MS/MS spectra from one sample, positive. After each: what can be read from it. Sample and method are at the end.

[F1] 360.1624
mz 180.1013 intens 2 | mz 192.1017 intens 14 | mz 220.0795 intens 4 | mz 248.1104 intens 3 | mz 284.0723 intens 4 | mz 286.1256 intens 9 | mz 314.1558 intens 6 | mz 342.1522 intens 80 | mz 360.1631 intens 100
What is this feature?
C20H26NO3S+; most likely C20H25NO3S as [M+H]+. No structure assigned. It comes off at 5.0 min.
Peak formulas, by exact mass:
  192.1017 C11H14NO2+
  220.0795 C12H14NOS+
  286.1256 C17H20NOS+ (loss of C3H6O2)
  342.1522 C20H24NO2S+ (loss of H2O)
  360.1631 C20H26NO3S+ precursor

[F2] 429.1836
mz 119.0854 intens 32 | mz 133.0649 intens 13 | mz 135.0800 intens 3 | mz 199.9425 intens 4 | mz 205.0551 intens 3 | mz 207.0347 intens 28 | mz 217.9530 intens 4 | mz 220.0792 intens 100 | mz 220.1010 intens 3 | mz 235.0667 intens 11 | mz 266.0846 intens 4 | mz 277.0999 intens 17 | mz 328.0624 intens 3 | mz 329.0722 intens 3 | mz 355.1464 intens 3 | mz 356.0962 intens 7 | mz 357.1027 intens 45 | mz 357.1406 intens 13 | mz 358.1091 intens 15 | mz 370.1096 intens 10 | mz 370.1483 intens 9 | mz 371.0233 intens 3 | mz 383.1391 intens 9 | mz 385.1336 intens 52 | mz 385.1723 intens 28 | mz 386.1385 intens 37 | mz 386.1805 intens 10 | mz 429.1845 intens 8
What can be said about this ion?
Mass differences fit C3H9N to 370.1096. Small ions: 119.0854 C9H11+. Formula candidates: C23H29N2O4S+, score 0.44. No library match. It comes off at 4.1 min.

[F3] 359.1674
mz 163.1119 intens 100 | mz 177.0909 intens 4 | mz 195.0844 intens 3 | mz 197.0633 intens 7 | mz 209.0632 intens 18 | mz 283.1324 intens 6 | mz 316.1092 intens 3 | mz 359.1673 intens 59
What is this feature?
Tentative composition C21H27O3S+. It comes off at 5.2 min.
Peak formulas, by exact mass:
  163.1119 C11H15O+
  177.0909 C11H13O2+
  197.0633 C10H13O2S+
  209.0632 C11H13O2S+
  283.1324 C18H19O3+ (loss of C3H8S)
  359.1673 C21H27O3S+ precursor
Structure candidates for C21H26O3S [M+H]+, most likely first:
  CCc1cc(C)c(OCc2c(CC)cccc2OC(=O)SC)cc1C (0.34)
  CCc1cc(C)c(OCc2c(CC)cccc2OC(=S)OC)cc1C (0.07)
  CCOc1cccc(OC(C)=S)c1COc1cc(C)c(CC)cc1C (0.06)
  CCOc1cccc(SC(C)=O)c1COc1cc(C)c(CC)cc1C (0.04)
  CCC(=O)Sc1cccc(OC)c1COc1cc(C)c(CC)cc1C (0.03)
  something else (0.46)

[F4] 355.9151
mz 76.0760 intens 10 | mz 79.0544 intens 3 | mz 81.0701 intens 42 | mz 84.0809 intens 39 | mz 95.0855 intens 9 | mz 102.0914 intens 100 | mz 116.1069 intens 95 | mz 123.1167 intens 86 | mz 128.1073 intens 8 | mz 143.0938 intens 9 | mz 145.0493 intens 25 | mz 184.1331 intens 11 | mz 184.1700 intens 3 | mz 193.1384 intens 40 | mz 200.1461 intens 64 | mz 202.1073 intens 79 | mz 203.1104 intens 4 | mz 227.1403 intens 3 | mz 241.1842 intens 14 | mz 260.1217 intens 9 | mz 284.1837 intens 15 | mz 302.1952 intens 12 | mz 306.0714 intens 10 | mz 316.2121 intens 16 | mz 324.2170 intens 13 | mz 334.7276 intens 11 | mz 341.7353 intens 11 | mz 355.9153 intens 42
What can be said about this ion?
Small ions: 128.1073 C7H14NO+, 123.1167 C9H15+, 116.1069 C6H14NO+, 102.0914 C5H12NO+, 95.0855 C7H11+, 84.0809 C5H10N+, 81.0701 C6H9+, 76.0760 C3H10NO+. Often a marker: 84.0809 (lysine or pipecolate immonium); isomers are possible. No confident formula. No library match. It comes off at 3.3 min.

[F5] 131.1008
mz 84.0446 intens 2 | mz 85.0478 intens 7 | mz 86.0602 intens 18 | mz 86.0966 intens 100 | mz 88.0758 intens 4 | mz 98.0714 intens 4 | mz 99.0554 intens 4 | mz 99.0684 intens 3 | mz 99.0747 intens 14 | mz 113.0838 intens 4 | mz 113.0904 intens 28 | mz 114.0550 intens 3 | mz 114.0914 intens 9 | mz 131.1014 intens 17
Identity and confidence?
The ion is C5H12N3O+. The selected precursor is its M+1 isotope peak. It comes off at 0.4 min.

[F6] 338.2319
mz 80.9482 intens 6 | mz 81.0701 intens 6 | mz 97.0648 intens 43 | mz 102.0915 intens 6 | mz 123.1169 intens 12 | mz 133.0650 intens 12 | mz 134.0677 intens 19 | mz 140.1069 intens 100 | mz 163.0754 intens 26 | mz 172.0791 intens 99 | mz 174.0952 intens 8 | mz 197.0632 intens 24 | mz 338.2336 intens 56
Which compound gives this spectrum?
Tentative composition C19H32NO4+. A better scan would help confirm this. It comes off at 4.3 min.
Peak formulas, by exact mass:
  81.0701 C6H9+
  97.0648 C6H9O+
  102.0915 C5H12NO+
  123.1169 C9H15+
  133.0650 C9H9O+
  140.1069 C8H14NO+
  163.0754 C10H11O2+
  338.2336 C19H32NO4+ precursor

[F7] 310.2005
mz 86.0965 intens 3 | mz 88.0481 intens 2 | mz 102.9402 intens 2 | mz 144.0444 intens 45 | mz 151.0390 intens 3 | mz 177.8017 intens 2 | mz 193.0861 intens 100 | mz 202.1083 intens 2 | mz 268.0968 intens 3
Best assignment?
Tentative composition C17H28NO4+. A better scan would help confirm this. It comes off at 3.5 min.
Peak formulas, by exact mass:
  144.0444 C9H6NO+
  193.0861 C11H13O3+

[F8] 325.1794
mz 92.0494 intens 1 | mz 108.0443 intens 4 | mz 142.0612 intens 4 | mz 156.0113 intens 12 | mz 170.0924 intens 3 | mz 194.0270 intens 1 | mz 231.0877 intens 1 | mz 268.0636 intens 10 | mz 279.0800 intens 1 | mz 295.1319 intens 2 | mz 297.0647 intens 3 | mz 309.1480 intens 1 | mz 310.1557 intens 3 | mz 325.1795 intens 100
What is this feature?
Small ions: 108.0443 C6H6NO+. No confident formula. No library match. It comes off at 3.2 min.

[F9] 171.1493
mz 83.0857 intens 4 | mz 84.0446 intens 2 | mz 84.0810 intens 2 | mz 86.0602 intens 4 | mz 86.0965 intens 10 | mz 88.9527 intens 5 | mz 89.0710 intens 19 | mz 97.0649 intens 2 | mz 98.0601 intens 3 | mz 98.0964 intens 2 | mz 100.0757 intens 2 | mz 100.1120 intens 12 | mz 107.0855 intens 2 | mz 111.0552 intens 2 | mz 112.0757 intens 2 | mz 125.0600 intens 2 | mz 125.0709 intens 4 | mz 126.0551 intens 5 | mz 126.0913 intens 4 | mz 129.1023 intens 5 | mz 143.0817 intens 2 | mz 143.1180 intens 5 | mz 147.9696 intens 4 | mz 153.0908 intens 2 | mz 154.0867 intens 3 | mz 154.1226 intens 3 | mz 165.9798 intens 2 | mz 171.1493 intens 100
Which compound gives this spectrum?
C9H19N2O+; most likely C9H18N2O as [M+H]+. No structure assigned. It comes off at 0.7 min.
Peak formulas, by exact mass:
  83.0857 C6H11+ (loss of C3H8N2O)
  84.0446 C4H6NO+ (loss of C5H13N)
  84.0810 C5H10N+ (loss of C4H9NO)
  86.0602 C4H8NO+ (loss of C5H11N)
  86.0965 C5H12N+ (loss of C4H7NO)
  89.0710 C3H9N2O+ (loss of C6H10)
  97.0649 C6H9O+ (loss of C3H10N2)
  98.0601 C5H8NO+ (loss of C4H11N)
  98.0964 C6H12N+ (loss of C3H7NO)
  100.0757 C5H10NO+ (loss of C4H9N)
  100.1120 C6H14N+ (loss of C3H5NO)
  107.0855 C8H11+ (loss of CH8N2O)
  112.0757 C6H10NO+ (loss of C3H9N)
  126.0913 C7H12NO+ (loss of C2H7N)
  129.1023 C6H13N2O+ (loss of C3H6)
  143.1180 C7H15N2O+ (loss of C2H4)
  154.1226 C9H16NO+ (loss of NH3)
  171.1493 C9H19N2O+ precursor

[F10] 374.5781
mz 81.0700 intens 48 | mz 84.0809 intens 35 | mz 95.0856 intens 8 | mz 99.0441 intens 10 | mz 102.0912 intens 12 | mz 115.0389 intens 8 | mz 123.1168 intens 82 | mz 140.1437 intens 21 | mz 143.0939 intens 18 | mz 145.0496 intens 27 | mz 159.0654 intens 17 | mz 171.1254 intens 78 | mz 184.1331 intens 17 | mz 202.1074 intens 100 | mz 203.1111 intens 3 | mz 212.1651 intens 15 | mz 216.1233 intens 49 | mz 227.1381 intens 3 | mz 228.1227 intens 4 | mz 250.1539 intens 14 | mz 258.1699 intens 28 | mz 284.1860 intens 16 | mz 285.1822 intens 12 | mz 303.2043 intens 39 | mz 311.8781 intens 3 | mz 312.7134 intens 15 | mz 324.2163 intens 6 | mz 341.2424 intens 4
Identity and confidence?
Small ions: 159.0654 C7H11O4+, 140.1437 C9H18N+, 123.1168 C9H15+, 115.0389 C5H7O3+, 102.0912 C5H12NO+, 99.0441 C5H7O2+, 95.0856 C7H11+, 84.0809 C5H10N+, 81.0700 C6H9+. Often a marker: 84.0809 (lysine or pipecolate immonium); isomers are possible. No confident formula. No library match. It comes off at 3.2 min.

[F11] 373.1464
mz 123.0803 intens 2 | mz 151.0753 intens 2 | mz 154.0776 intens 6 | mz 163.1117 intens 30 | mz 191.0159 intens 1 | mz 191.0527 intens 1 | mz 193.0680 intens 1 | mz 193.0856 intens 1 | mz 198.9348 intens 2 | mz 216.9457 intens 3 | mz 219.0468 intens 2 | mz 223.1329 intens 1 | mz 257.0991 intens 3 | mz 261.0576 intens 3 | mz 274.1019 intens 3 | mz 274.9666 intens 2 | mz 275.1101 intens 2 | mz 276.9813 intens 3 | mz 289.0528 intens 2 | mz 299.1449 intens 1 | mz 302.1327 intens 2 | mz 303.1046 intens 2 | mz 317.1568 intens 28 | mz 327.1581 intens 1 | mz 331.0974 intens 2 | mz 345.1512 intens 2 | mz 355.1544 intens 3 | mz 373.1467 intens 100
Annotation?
Formula candidates: C21H25O4S+, score 0.73; C15H26NaO9+, score 0.14. Assuming C21H25O4S+: fragments: 345.1512 C20H25O3S+, 327.1581 C20H23O4+, 317.1568 C19H25O2S+, 303.1046 C17H19O3S+, 289.0528 C15H13O4S+, 275.1101 C16H19O2S+, 261.0576 C14H13O3S+, 257.0991 C16H17OS+, 219.0468 C12H11O2S+, 193.0856 C11H13O3+, 191.0527 C11H11OS+, 163.1117 C11H15O+, 151.0753 C9H11O2+, 123.0803 C8H11O+. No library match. It comes off at 5.0 min.

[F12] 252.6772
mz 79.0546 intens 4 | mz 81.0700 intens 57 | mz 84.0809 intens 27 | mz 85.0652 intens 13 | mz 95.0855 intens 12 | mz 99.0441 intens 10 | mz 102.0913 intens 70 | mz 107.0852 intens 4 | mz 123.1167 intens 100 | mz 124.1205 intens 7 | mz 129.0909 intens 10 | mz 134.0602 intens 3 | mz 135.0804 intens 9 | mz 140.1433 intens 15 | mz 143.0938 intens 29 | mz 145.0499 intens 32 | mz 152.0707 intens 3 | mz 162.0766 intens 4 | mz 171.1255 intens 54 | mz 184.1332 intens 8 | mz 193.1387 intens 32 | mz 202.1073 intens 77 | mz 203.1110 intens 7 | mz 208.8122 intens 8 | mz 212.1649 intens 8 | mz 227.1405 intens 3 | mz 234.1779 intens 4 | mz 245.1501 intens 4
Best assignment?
No confident formula. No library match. It comes off at 2.8 min.

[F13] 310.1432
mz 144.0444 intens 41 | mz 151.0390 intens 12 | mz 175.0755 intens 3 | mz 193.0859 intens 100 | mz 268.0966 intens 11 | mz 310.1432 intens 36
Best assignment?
C19H20NO3+; most likely C19H19NO3 as [M+H]+. No structure assigned. It comes off at 3.5 min.
Peak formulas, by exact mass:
  144.0444 C9H6NO+
  151.0390 C8H7O3+
  193.0859 C11H13O3+
  268.0966 C16H14NO3+ (loss of C3H6)
  310.1432 C19H20NO3+ precursor
Structure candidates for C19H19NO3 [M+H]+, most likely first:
  CCCc1cc(-c2oncc2-c2ccccc2)c(O)cc1OC (0.13)
  something else (0.87)

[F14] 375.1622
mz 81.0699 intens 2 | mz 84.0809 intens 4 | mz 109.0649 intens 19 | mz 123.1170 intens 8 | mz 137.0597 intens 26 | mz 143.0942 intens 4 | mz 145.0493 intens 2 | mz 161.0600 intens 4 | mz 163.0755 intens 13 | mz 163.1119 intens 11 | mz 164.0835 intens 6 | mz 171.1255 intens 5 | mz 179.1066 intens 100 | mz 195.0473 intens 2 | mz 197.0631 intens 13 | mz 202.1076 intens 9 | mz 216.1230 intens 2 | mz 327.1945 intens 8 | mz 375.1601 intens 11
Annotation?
Small ions: 163.1119 C11H15O+, 123.1170 C9H15+, 109.0649 C7H9O+. No confident formula. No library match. It comes off at 4.1 min.

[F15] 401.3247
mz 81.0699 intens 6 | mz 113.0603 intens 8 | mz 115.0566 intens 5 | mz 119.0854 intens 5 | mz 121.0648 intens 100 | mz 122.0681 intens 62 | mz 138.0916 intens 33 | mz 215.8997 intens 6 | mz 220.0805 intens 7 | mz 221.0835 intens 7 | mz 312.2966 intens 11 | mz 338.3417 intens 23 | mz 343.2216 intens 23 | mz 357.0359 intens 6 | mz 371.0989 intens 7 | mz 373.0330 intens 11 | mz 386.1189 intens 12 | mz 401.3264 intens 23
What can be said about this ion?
Small ions: 138.0916 C8H12NO+, 121.0648 C8H9O+, 119.0854 C9H11+, 113.0603 C6H9O2+, 81.0699 C6H9+. No confident formula. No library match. It comes off at 6.2 min.

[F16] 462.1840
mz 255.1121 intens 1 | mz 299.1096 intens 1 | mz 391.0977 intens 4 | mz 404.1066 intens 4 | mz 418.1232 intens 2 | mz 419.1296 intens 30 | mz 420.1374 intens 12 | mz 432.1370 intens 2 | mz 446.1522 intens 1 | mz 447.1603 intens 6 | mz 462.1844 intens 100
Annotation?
Mass differences fit C3H6 to 420.1374. Formula candidates: C26H28N3O3S+, score 0.78. If right, neutral C26H27N3O3S, [M+H]+. Assuming C26H28N3O3S+: fragment formulas: 446.1522 C25H24N3O3S+, 432.1370 C24H22N3O3S+, 420.1374 C23H22N3O3S+, 418.1232 C23H20N3O3S+, 404.1066 C22H18N3O3S+, 255.1121 C15H15N2O2+. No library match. It comes off at 3.9 min.

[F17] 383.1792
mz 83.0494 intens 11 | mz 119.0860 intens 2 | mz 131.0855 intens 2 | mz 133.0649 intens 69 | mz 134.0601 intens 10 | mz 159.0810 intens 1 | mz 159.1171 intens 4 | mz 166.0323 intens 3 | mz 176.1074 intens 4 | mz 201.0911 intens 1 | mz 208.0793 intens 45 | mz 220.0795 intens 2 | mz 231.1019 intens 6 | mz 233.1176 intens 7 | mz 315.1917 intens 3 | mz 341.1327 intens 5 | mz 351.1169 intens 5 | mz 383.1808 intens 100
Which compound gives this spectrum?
Tentative composition C22H27N2O2S+. A better scan would help confirm this. It comes off at 5.6 min.
Peak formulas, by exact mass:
  83.0494 C5H7O+
  133.0649 C9H9O+
  134.0601 C8H8NO+
  159.1171 C12H15+
  176.1074 C11H14NO+
  208.0793 C11H14NOS+
  341.1327 C19H21N2O2S+ (loss of C3H6)
  383.1808 C22H27N2O2S+ precursor

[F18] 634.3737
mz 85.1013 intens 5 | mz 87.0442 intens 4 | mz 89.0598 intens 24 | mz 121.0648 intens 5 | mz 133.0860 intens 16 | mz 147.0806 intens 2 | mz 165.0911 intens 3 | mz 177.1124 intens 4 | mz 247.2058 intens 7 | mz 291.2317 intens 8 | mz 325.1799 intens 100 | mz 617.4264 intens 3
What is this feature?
Small ions: 133.0860 C6H13O3+, 89.0598 C4H9O2+, 85.1013 C6H13+. Often a marker: 133.0860 (polyethylene glycol unit), 89.0598 (polyethylene glycol unit); isomers are possible. No confident formula. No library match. It comes off at 5.5 min.

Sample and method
Species: Homo sapiens
Acquired on: Q Exactive
Clinical group: no disease reported
Material: tooth powder
Extract: methanol-water (1:1)
Method: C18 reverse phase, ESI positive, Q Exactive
Dataset: phase2 1000 teeth
